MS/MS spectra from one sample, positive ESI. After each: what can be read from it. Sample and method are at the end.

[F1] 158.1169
moz 55.0176; intensity 3; label C3H3O+ | moz 55.0539; intensity 5; label C4H7+ | moz 56.0490; intensity 9; label C3H6N+ | moz 56.9643; intensity 17 | moz 57.0695; intensity 4; label C4H9+ | moz 58.0647; intensity 13; label C3H8N+ | moz 67.0537; intensity 4; label C5H7+ loss of C3H9NO2 | moz 68.0490; intensity 3; label C4H6N+ loss of C4H10O2 | moz 68.9966; intensity 17; label C3HO2+ loss of C5H15N | moz 69.0693; intensity 4; label C5H9+ loss of C3H7NO2 | moz 69.9999; intensity 12 | moz 70.0647; intensity 11; label C4H8N+ loss of C4H8O2 | moz 84.0436; intensity 5; label C4H6NO+ loss of C4H10O | moz 84.0801; intensity 9; label C5H10N+ loss of C3H6O2 | moz 84.9589; intensity 4 | moz 86.0958; intensity 5; label C5H12N+ loss of C3H4O2 | moz 98.0119; intensity 5 | moz 98.0593; intensity 11; label C5H8NO+ loss of C3H8O | moz 98.0957; intensity 8; label C6H12N+ loss of C2H4O2 | moz 102.0542; intensity 20; label C4H8NO2+ loss of C4H8 | moz 111.0007; intensity 4 | moz 112.0103; intensity 11 | moz 112.0749; intensity 12; label C6H10NO+ loss of C2H6O | moz 112.1112; intensity 7; label C7H14N+ loss of CH2O2 | moz 130.0644; intensity 8 | moz 140.0047; intensity 4 | moz 143.0724; intensity 4 | moz 158.1168; intensity 100; label precursor.
Identity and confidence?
C8H16NO2+; most likely C8H15NO2 as [M+H]+. No structure assigned. tR 2.0 min.

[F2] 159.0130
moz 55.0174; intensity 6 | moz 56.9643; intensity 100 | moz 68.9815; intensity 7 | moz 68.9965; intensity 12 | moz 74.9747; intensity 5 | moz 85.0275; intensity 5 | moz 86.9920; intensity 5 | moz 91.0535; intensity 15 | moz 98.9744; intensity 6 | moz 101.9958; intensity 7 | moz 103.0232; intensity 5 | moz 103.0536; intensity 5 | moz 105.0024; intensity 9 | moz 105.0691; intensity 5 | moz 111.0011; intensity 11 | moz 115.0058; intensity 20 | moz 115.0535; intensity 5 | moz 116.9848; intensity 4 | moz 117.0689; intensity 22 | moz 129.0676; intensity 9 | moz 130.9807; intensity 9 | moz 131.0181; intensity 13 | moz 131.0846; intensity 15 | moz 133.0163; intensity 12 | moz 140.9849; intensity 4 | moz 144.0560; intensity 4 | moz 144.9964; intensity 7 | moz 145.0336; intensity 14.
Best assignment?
Mass differences fit CO to 131.0181. tR 2.0 min.

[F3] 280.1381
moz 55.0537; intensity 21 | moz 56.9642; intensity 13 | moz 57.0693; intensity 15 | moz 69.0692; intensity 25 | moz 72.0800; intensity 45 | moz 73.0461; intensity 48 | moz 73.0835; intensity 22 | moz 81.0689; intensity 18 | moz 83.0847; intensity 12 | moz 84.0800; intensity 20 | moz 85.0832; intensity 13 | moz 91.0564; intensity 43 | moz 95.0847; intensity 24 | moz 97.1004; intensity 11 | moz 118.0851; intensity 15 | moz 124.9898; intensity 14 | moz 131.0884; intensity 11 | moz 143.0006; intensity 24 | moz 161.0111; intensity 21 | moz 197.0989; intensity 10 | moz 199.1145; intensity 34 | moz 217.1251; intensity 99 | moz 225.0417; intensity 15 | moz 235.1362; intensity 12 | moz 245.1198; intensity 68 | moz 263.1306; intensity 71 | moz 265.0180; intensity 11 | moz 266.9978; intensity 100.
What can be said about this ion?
The ion is C11H22NO7+. This scan alone may not settle the call. Much of the strong signal is not assigned to this ion. tR 2.0 min.

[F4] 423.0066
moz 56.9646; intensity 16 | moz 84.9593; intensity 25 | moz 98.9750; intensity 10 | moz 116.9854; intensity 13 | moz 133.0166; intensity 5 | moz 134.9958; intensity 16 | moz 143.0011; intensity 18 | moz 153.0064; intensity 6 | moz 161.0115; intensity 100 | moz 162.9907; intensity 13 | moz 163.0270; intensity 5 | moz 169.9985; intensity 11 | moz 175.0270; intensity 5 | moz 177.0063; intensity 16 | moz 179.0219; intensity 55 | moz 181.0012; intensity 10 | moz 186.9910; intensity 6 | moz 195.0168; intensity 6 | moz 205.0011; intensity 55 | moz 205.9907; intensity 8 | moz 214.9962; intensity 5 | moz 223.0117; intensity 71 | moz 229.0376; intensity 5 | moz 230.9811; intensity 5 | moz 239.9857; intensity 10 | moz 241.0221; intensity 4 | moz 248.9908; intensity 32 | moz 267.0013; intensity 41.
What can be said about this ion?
Reads as metal adduct ion. tR 2.0 min.

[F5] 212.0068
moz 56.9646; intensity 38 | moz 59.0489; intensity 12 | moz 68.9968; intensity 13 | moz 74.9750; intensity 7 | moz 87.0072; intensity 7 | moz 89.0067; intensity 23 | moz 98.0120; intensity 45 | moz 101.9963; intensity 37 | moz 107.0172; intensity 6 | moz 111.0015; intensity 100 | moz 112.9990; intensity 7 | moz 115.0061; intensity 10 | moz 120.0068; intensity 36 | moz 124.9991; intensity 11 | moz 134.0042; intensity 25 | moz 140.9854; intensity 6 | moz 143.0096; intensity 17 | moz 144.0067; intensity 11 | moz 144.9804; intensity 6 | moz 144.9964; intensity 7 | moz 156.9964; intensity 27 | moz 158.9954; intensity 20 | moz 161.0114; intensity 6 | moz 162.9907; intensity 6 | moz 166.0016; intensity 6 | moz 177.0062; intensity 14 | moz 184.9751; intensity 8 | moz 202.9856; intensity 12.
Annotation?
Not annotated. tR 2.0 min.

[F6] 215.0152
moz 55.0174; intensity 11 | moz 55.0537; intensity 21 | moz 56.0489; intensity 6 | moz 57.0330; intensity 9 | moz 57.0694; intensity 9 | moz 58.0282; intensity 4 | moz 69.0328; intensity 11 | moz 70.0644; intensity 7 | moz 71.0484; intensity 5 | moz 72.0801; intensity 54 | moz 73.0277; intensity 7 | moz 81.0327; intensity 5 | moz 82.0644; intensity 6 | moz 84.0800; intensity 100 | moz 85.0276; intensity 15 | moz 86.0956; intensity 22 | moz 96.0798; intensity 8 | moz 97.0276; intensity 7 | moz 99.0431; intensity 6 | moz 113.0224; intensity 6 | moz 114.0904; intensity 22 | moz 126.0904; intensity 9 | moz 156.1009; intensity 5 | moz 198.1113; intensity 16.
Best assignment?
Small ions: 113.0224 C5H5O3+, 85.0276 C4H5O2+, 73.0277 C3H5O2+, 57.0330 C3H5O+, 55.0174 C3H3O+. tR 2.0 min.

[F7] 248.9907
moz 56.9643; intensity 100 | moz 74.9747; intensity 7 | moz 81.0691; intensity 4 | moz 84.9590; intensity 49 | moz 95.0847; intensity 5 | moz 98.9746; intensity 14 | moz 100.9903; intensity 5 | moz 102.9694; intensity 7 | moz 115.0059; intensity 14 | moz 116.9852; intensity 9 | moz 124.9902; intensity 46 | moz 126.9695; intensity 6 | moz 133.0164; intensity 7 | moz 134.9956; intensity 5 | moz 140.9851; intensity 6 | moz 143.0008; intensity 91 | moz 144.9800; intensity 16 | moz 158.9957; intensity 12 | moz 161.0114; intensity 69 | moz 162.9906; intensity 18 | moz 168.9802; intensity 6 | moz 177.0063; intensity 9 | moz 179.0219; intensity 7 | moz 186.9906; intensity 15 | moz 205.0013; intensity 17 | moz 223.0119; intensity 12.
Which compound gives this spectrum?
Reads as calcium adduct ion (CaC6H9O8+). tR 2.0 min.

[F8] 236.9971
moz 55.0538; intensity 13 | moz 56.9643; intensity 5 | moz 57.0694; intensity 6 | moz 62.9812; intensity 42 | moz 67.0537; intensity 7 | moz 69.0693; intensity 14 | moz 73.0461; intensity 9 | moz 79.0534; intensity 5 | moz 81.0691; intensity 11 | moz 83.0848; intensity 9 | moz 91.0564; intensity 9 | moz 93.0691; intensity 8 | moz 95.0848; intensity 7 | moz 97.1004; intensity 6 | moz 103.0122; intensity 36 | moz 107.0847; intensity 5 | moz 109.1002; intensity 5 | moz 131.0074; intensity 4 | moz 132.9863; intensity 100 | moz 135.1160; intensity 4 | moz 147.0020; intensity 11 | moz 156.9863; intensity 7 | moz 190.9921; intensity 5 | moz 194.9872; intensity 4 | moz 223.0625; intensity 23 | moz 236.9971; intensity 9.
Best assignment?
Unassigned. tR 2.0 min.

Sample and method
Organism: Homo sapiens
MS platform: Orbitrap Fusion Lumos
Study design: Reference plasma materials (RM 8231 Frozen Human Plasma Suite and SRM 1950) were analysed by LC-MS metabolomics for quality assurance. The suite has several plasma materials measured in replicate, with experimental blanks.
Extract: cold ethanol protein precipitation
Method: C18 HSS T3, positive mode
Material: plasma (NIST RM 8231 suite)
Group: suite 3 material B
Title: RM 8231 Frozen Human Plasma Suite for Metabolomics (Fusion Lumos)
